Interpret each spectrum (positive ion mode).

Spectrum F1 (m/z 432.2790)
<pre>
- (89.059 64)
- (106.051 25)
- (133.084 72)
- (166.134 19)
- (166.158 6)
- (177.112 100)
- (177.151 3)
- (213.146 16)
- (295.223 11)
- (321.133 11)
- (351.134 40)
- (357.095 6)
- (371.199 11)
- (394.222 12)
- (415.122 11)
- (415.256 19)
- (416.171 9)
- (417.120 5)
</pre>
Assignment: Best ion formula, uncertain: C18H42NO10+. A better scan would help confirm this. Retention time: 6.3 min.

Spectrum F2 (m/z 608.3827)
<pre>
- (89.059 100) <C4H9O2+>
- (133.086 55) <C6H13O3+>
- (220.105 50)
- (265.172 3)
- (283.170 29) <C19H23O2+>
- (309.184 13) <C21H25O2+>
- (325.268 25)
- (506.018 7)
- (514.432 16)
- (521.094 23)
- (533.120 27)
- (608.388 14) <C26H58NO14+ precursor>
</pre>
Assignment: [M+NH4]+ of C26H54O14, probably HO-PEG13-OH, OCCOCCOCCOCCOCCOCCOCCOCCOCCOCCOCCOCCOCCO. Confidence 0.87. Retention time: 6.5 min.
Candidates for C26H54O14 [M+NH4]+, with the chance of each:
- HO-PEG13-OH, OCCOCCOCCOCCOCCOCCOCCOCCOCCOCCOCCOCCOCCO 0.87
- something else 0.13

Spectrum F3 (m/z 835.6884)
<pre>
- (184.072 100) <C9H12O4+•>
- (185.078 4)
- (185.157 6)
- (406.399 24)
- (483.296 1)
- (652.532 14)
- (818.892 5)
- (830.591 3)
- (835.685 54) <C46H96N2O8P+ precursor>
</pre>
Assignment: Likely formula C46H95N2O8P ([M+H]+, ion C46H96N2O8P+). A better scan would help confirm this. Confidence 0.85. Retention time: 6.5 min.

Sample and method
Mass spectrometer: 6545 Q-TOF LC/MS
Run type: blank
Method: methanol blank
Dataset: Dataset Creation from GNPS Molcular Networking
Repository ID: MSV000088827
